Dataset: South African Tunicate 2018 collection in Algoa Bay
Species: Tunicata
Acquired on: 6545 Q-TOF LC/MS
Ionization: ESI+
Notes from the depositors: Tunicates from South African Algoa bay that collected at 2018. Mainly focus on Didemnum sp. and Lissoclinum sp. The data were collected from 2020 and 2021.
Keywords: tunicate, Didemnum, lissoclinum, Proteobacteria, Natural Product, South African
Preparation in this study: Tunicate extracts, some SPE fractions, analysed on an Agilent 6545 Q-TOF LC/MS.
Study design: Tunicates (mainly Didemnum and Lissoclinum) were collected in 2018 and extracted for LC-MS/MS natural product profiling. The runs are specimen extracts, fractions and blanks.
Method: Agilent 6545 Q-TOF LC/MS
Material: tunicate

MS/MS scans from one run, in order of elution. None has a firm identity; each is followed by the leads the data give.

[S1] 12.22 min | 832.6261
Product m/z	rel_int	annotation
67.0555	2
91.0536	1	C7H7+
95.0098	3	C3H4NaO2+
170.9626	2
185.0425	2	C6H10NaO5+
186.0390	2	C7H8NO5+
202.0431	1
404.3469	1
405.3499	1
446.3605	1
494.3075	2	C25H45NNaO7+
496.3217	1	C25H47NNaO7+
625.4094	1
636.4505	1
670.5754	1
686.5276	1
814.6020	1
832.6259	100	C47H87NNaO9+ (precursor)
Likely the lipid HexCer 41:3;O3 (C47H87NO9, [M+Na]+). A better scan would help confirm this. Estimated probability 0.84.

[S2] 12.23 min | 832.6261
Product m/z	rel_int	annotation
68.9952	10	CH2NaO2+
83.0108	15	C2H4NaO2+
84.0169	14
95.0091	6
96.0181	14
113.0193	13
122.0347	4
126.0272	4
141.0121	8
156.0374	9
157.0451	9
171.0276	6
177.1609	3
185.0433	16	C8H9O5+
186.0441	7
187.0489	2
203.0526	11	C6H12NaO6+
307.9599	2
317.1398	6	C18H21O5+
382.1427	2
404.3488	29	C24H47NNaO2+
405.3493	15
406.3494	5
450.3452	4
461.2899	4
475.3874	3
476.3044	3
494.3037	20
636.4429	8	C34H63NNaO8+ (loss of C13H24O)
637.4507	2
638.4515	5
652.5615	7	C41H75NNaO3+ (loss of C6H12O6)
713.5848	3
814.6151	2	C47H85NNaO8+ (loss of H2O)
815.6208	3	C47H86NNaO8+•
832.6246	100	C47H87NNaO9+ (precursor)
Likely the lipid HexCer 41:3;O3 (C47H87NO9, [M+Na]+). A better scan would help confirm this. Estimated probability 0.84.

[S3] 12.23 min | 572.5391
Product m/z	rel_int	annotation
55.0551	23	C4H7+
57.0704	55	C4H9+
60.0438	30	C2H6NO+
67.0537	70	C5H7+
68.0578	11
69.0329	23	C4H5O+
69.0702	57	C5H9+
70.0341	11
71.0868	27
77.0399	11
79.0537	63	C6H7+
81.0708	100	C6H9+
82.0745	8
83.0860	30	C6H11+
91.0543	46	C7H7+
93.0694	32	C7H9+
94.0707	32
95.0838	100
97.0634	16
105.0687	32
109.1027	31
119.0854	19	C9H11+
131.0861	29	C10H11+
140.1053	22
145.0981	28
148.1129	19	C10H14N+
159.1159	51	C12H15+
160.1197	25
162.1252	32
180.1345	13
188.1395	17
234.2165	14
252.1727	17
256.2614	34
270.2722	31
271.2790	23
Best ion formula, uncertain: C38H70NO2+. A better scan would help confirm this. Estimated probability 0.78.

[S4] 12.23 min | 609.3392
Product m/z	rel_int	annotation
189.0903	3	C12H13O2+
222.1439	3	C8H20N3O4+
276.2272	1	C13H30N3O3+
278.2469	4	C18H32NO+
318.2726	10
338.3800	7
374.3097	1
594.5125	6
594.5617	3
609.3367	100	C32H45N6O6+ (precursor)
Best ion formula, uncertain: C32H45N6O6+. A better scan would help confirm this. Estimated probability 0.69.

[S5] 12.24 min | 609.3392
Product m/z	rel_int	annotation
74.0970	71	C4H12N+
82.0644	100	C5H8N+
107.0850	84	C8H11+
343.2815	15	C16H35N6O2+
592.5751	56
Best ion formula, uncertain: C32H45N6O6+. A better scan would help confirm this. Estimated probability 0.69.

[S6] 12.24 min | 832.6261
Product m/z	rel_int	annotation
95.0089	8
96.9886	12	C2H2NaO3+
109.0263	4	C4H6NaO2+
112.0115	18
113.0215	8	C3H6NaO3+
123.1154	8
126.0278	16
131.0869	6
154.0811	9
167.0302	11
185.0447	21	C8H9O5+
202.0421	5
203.0511	6
244.0771	4
316.1316	4
326.3062	5	C20H40NO2+
404.3454	36	C30H44+•
406.3622	5
421.3504	11	C23H49O6+
424.3665	3
460.3716	3
461.2947	4
474.3930	7
491.3426	6
494.3038	30
495.3086	14
496.3124	3
505.3376	10	C26H49O9+
522.3063	5	C26H45NNaO8+
636.4471	7
637.4500	6
653.5692	6
787.5535	9
814.6083	3
830.5264	9
832.6280	100	C47H87NNaO9+ (precursor)
Likely the lipid HexCer 41:3;O3 (C47H87NO9, [M+Na]+). A better scan would help confirm this. Estimated probability 0.84.

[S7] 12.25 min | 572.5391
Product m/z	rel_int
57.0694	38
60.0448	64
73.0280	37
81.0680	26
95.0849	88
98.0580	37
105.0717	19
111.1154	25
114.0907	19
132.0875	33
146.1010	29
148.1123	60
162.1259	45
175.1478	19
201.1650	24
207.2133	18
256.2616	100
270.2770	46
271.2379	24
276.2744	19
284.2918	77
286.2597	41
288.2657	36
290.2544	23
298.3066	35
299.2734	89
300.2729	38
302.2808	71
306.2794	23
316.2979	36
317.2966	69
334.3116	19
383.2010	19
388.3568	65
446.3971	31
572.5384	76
Best ion formula, uncertain: C38H70NO2+. A better scan would help confirm this.

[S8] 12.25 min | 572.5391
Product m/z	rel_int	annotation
57.0698	45	C4H9+
60.0442	28	C2H6NO+
69.0331	11	C4H5O+
69.0687	14
79.0536	25	C6H7+
81.0704	61	C6H9+
82.0730	37
83.0848	29	C6H11+
86.0591	15	C4H8NO+
89.0578	16
91.0548	18	C7H7+
93.0693	25	C7H9+
95.0845	100	C7H11+
97.1024	12
105.0690	28	C8H9+
106.0623	14
109.1009	16	C8H13+
119.0835	11
122.0927	11
123.1162	9	C9H15+
131.0840	26
133.0995	35
135.1035	15	C9H13N+•
135.1152	11
146.1042	19
147.1173	22	C11H15+
148.1096	12
149.1324	14	C11H17+
151.1456	12
159.1163	22	C12H15+
175.1459	16
234.2201	19
299.2716	14	C22H35+
300.2738	10
316.3019	25
320.2933	16	C21H38NO+
Best ion formula, uncertain: C38H70NO2+. A better scan would help confirm this. Estimated probability 0.76.

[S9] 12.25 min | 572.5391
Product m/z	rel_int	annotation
51.0219	19	C4H3+
55.0545	36	C4H7+
57.0697	38	C4H9+
60.0434	40	C2H6NO+
65.0390	9	C5H5+
67.0544	43	C5H7+
69.0688	12
79.0541	37	C6H7+
81.0710	66
82.0726	17
83.0859	14	C6H11+
85.0656	19	C5H9O+
88.0742	8
91.0521	18
92.0576	16
93.0687	48
95.0859	100	C7H11+
97.1008	23	C7H13+
105.0692	71	C8H9+
109.1027	19
116.1043	13
119.0857	57	C9H11+
131.0844	28
133.0984	8
134.1046	10
145.1005	29	C11H13+
147.1157	13
148.1137	17
159.1169	15	C12H15+
168.1393	17
185.1302	19
187.1490	9	C14H19+
191.1780	9
220.2008	9
283.2427	8	C21H31+
300.2660	19
Best ion formula, uncertain: C38H70NO2+. A better scan would help confirm this. Estimated probability 0.75.

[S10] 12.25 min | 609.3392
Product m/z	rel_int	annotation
69.0334	11	C4H5O+
87.0457	4
152.0694	10	C6H8N4O+•
177.1096	1
244.1277	3
251.1864	6
254.2461	8
260.1982	2
264.2663	5
274.2116	6	C13H28N3O3+
332.2994	7
594.5229	11
609.3388	100	C32H45N6O6+ (precursor)
Best ion formula, uncertain: C32H45N6O6+. A better scan would help confirm this. Estimated probability 0.69.

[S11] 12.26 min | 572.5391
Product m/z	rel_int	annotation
60.0447	72	C2H6NO+
67.0527	20
75.0437	17	C3H7O2+
94.0643	41	C6H8N+
95.0854	24	C7H11+
119.0850	12	C9H11+
126.0906	20	C7H12NO+
145.1006	26	C11H13+
147.1144	24
148.1104	35
151.1454	17
207.2129	13
221.2281	28
231.2107	17	C17H27+
256.2628	40	C16H34NO+
260.1657	15
262.2542	16	C18H32N+
263.2560	13
271.2384	12
273.2582	15	C20H33+
284.2951	20	C18H38NO+
285.2578	16	C21H33+
289.2509	12	C20H33O+
299.2710	34
301.2759	20	C21H35N+•
302.2825	43	C21H36N+
316.3008	27	C22H38N+
317.2843	25	C22H37O+
317.3020	41
318.2877	17
320.2890	15
334.3071	19
375.3447	12
554.5331	33
555.5325	12
572.5375	100	C38H70NO2+ (precursor)
Best ion formula, uncertain: C38H70NO2+. Estimated probability 0.54.

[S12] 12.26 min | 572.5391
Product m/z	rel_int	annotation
55.0550	20	C4H7+
57.0339	12	C3H5O+
57.0700	15	C4H9+
58.0732	13
60.0450	100	C2H6NO+
67.0545	46	C5H7+
69.0705	68	C5H9+
71.0860	17	C5H11+
81.0694	81	C6H9+
83.0849	28	C6H11+
86.0590	32	C4H8NO+
91.0522	21
93.0687	14
95.0848	79	C7H11+
105.0697	20	C8H9+
109.1026	25
110.0653	11
117.0712	15
119.0861	30	C9H11+
120.0882	12
121.1031	33
123.1162	21	C9H15+
131.0849	23	C10H11+
145.1031	15
146.1039	18
159.1150	21
166.1222	11	C10H16NO+
167.1413	15
191.1780	12
201.1609	18
256.2627	52	C16H34NO+
262.2551	13
275.2520	14
299.2728	13	C22H35+
316.2998	28	C22H38N+
334.3097	21	C22H40NO+
Best ion formula, uncertain: C38H70NO2+. Estimated probability 0.57.
Chance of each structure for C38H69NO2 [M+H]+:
N-[(9Z,12Z,15Z)-octadeca-9,12,15-trienoyl]icosanamide, CCC=CCC=CCC=CCCCCCCCC(=O)NC(=O)CCCCCCCCCCCCCCCCCCC 0.20
other 0.80

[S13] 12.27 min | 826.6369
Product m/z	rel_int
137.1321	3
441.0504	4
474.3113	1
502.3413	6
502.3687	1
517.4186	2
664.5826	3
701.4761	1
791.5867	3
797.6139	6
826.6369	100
Best ion formula, uncertain: C45H89NNaO10+.

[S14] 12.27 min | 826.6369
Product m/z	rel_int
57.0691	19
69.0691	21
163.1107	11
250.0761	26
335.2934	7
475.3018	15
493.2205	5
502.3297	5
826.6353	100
By mass alone: 69.0691 C5H9+, 57.0691 C4H9+.

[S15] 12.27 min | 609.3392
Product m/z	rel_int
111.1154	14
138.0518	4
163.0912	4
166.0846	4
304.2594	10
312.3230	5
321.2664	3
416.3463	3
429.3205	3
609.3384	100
Best ion formula, uncertain: C32H45N6O6+. A better scan would help confirm this.

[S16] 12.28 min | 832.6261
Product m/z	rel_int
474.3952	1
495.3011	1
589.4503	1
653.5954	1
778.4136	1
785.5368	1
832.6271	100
Best ion formula, uncertain: C47H87NNaO9+. A better scan would help confirm this.
